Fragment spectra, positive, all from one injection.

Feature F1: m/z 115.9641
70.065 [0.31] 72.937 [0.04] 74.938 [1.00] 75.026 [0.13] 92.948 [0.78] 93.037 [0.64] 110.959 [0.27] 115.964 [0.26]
Reads as inorganic or metal-containing ion. (p = 0.80). Elutes at 384 s.

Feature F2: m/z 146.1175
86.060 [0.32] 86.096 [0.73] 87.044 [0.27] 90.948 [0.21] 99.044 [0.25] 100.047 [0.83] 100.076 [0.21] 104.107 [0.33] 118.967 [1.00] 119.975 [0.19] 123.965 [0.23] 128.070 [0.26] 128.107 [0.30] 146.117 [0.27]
Composition C7H16NO2+; not identified further. Some main peaks are unassigned, so the spectrum may be mixed. Elutes at 387 s.

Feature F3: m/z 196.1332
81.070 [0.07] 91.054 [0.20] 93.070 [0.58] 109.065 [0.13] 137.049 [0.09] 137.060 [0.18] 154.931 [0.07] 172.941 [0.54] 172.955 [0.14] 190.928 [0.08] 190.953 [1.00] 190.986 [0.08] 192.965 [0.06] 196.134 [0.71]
Composition C11H18NO2+; not identified further. Elutes at 435 s.

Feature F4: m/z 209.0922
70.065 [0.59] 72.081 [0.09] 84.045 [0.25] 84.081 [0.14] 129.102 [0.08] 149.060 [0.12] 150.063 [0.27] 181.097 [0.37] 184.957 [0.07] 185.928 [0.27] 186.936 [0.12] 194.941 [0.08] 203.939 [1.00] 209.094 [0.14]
Composition C10H13N2O3+; not identified further. Elutes at 438 s.

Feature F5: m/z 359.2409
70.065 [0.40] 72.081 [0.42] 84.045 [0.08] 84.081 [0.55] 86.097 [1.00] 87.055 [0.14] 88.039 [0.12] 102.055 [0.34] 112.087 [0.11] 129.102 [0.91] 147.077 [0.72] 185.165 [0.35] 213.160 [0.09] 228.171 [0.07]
Fragments with one fitting formula: 147.077 C5H11N2O3+, 129.102 C6H13N2O+, 102.055 C4H8NO2+, 88.039 C3H6NO2+, 87.055 C3H7N2O+, 86.097 C5H12N+, 84.081 C5H10N+, 84.045 C4H6NO+, 72.081 C4H10N+, 70.065 C4H8N+. Tentative formulas, best first: C15H31N6O4+ (100% of fragment height). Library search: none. Elutes at 446 s.

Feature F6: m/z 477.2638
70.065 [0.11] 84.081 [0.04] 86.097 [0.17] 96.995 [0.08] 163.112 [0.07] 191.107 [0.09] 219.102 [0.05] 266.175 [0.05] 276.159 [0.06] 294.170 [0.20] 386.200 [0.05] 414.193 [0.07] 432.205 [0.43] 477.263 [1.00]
Losses from the precursor: C2H7N to 432.205, C3H9NO2 to 386.200. Fragments with one fitting formula: 163.112 C11H15O+, 86.097 C5H12N+, 84.081 C5H10N+, 70.065 C4H8N+. Formula: undetermined. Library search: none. Elutes at 466 s.

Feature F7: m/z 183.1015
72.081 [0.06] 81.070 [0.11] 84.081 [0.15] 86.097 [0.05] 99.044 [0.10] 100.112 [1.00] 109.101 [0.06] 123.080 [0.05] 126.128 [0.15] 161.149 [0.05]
Fragments with one fitting formula: 109.101 C8H13+, 81.070 C6H9+, 72.081 C4H10N+. Formula: undetermined. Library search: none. Elutes at 485 s.

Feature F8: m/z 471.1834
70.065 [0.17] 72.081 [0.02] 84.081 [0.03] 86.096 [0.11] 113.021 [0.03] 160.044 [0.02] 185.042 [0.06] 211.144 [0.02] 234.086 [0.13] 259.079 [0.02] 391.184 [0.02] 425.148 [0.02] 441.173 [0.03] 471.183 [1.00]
Losses from the precursor: CH2O to 441.173. Fragments with one fitting formula: 86.096 C5H12N+, 84.081 C5H10N+, 72.081 C4H10N+, 70.065 C4H8N+. Formula: undetermined. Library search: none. Elutes at 491 s.

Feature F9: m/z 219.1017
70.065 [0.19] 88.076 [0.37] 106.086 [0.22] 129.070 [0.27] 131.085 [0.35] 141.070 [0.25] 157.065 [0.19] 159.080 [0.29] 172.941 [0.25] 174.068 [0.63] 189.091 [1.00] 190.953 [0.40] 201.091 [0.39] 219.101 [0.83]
Losses from the precursor: H2O to 201.091, CH2O to 189.091, C2H4O2 to 159.080. Fragments with one fitting formula: 141.070 C11H9+, 131.085 C10H11+, 129.070 C10H9+, 88.076 C4H10NO+, 70.065 C4H8N+. Formula: undetermined. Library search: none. Elutes at 508 s.

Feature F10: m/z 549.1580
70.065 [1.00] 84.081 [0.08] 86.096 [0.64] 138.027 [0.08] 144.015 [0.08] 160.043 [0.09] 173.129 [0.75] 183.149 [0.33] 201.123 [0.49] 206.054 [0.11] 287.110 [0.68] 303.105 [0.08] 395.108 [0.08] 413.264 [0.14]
Fragments with one fitting formula: 86.096 C5H12N+, 84.081 C5H10N+, 70.065 C4H8N+. Formula: undetermined. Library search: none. Elutes at 509 s.

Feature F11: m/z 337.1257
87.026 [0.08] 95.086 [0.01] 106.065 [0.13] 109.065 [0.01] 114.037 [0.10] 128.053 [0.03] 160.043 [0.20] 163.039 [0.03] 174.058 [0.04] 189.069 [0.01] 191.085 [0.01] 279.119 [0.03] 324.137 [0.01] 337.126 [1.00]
Ion formula probably C15H22NaO7+. This ion alone may not settle the call. Elutes at 524 s.

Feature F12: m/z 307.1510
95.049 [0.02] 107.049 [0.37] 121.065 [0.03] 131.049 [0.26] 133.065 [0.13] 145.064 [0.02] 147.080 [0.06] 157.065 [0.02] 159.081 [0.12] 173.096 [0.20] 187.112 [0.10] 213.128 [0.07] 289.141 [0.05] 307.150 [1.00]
Ion C15H24NaO5+, likely [M+Na]+ of C15H24O5; structure open. A better scan would help confirm this. (p = 0.87). Elutes at 546 s.
Structure candidates for C15H24O5 [M+Na]+, most likely first: CC1CCC2C(C)C(O)OC3OCC4(C)CC1C32OO4, p=19%; CCC1C(O)OC2OC3CCC4C(C)CCC1C24OO3, p=10%; CC1COC2OC3(C)CC(O)C4C(C)CCC1C24OO3, p=10%; Dihydroartemisinin, CC1CCC2C(C)C(O)OC3OC4(C)CCC1C32OO4, p=6%; CC(C=O)C1CCC(C)C2CCC3(C)OOC12C(O)O3, p=4%; none of these, p=51%
Fragment ions: 307.150 C15H24NaO5+ precursor; 289.141 C15H22NaO4+; 213.128 C15H17O+; 187.112 C13H15O+; 173.096 C12H13O+; 159.081 C11H11O+; 157.065 C11H9O+; 147.080 C10H11O+; 145.064 C10H9O+; 133.065 C9H9O+; 131.049 C9H7O+; 121.065 C8H9O+; 107.049 C7H7O+; 95.049 C6H7O+

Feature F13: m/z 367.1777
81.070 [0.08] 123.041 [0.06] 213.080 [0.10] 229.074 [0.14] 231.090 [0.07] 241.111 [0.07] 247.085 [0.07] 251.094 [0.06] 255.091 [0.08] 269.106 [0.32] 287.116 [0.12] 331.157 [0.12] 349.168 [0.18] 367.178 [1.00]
Reads as metal adduct ion. (p = 0.56). Elutes at 582 s.

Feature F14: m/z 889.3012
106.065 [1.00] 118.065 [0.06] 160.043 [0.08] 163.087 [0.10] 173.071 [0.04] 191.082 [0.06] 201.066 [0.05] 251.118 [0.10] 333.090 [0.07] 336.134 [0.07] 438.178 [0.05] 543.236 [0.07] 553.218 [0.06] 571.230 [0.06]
Fragments with one fitting formula: 118.065 C8H8N+, 106.065 C7H8N+. Formula: undetermined. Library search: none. Elutes at 585 s.

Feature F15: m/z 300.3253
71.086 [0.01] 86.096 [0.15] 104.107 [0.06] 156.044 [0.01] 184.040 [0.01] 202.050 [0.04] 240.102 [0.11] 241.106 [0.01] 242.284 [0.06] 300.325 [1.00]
[M]+ of C19H42NO; a weak lead is 2-hydroxypropyl-dimethyl-tetradecylazanium, CCCCCCCCCCCCCC[N+](C)(C)CC(C)O or something close to it. (p = 0.65). Elutes at 614 s.
Structure candidates for C19H42NO [M]+, most likely first: 2-hydroxypropyl-dimethyl-tetradecylazanium, CCCCCCCCCCCCCC[N+](C)(C)CC(C)O, p=65%; none of these, p=35%
Fragment ions: 300.325 C19H42NO+ precursor; 242.284 C16H36N+; 104.107 C5H14NO+; 86.096 C5H12N+; 71.086 C5H11+

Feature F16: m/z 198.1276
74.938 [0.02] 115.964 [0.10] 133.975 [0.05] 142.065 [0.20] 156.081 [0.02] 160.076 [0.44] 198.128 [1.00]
Composition C14H16N+; not identified further. Elutes at 646 s.

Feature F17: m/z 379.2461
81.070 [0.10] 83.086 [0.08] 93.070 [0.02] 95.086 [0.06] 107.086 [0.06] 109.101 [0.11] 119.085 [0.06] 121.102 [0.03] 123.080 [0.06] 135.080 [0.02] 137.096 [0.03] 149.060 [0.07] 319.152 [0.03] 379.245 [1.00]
Ion C20H36NaO5+, likely [M+Na]+ of C20H36O5; structure open. A better scan would help confirm this. (p = 0.73). Elutes at 715 s.
Fragment ions: 379.245 C20H36NaO5+ precursor; 149.060 C9H9O2+; 137.096 C9H13O+; 135.080 C9H11O+; 123.080 C8H11O+; 121.102 C9H13+; 119.085 C9H11+; 109.101 C8H13+; 107.086 C8H11+; 95.086 C7H11+; 93.070 C7H9+; 83.086 C6H11+; 81.070 C6H9+

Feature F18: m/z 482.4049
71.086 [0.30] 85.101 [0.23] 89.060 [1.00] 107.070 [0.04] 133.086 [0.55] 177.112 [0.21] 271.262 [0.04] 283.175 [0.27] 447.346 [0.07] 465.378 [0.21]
Ion C25H56NO7+, likely [M+NH4]+ of C25H52O7; structure open. Likely class: Organooxygen compounds. (p = 0.88). Elutes at 810 s.
Structure candidates for C25H52O7 [M+NH4]+, most likely first: CCCCCCCCCCCCCOCCOCCOCCOCCOCCOCCO, p=28%; CCCCCCCCCCCC(C)OCCOCCOCCOCCOCCOCCO (in silico), p=6%; none of these, p=66%
Fragment ions: 465.378 C25H53O7+; 283.175 C12H27O7+; 107.070 C4H11O3+; 85.101 C6H13+; 71.086 C5H11+

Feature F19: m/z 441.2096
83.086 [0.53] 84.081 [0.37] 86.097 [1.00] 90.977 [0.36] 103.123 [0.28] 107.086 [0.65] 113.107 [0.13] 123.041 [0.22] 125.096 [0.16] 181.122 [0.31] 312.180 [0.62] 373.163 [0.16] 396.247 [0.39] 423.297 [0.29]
Fragments with one fitting formula: 113.107 C6H13N2+, 107.086 C8H11+, 103.123 C5H15N2+, 86.097 C5H12N+, 84.081 C5H10N+, 83.086 C6H11+. Formula: undetermined. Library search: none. Elutes at 929 s.

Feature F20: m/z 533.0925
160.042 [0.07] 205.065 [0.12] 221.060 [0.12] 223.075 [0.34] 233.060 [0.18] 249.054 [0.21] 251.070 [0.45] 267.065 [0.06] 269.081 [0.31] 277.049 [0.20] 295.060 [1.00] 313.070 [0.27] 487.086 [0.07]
Tentative formulas, best first: C16H25N2O16S+ (98% of fragment height). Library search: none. Elutes at 936 s.

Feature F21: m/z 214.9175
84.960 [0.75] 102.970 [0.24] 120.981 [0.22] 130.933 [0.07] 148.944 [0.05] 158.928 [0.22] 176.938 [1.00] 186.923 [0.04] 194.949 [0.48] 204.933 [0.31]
Reads as inorganic or metal-containing ion. (p = 0.80). Elutes at 940 s.

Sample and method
MS platform: Q Exactive
This injection: method: Scherzo column, positive ESI, Q Exactive; run type: pooled QC
Project: Tomato Endophyte Positive Mode
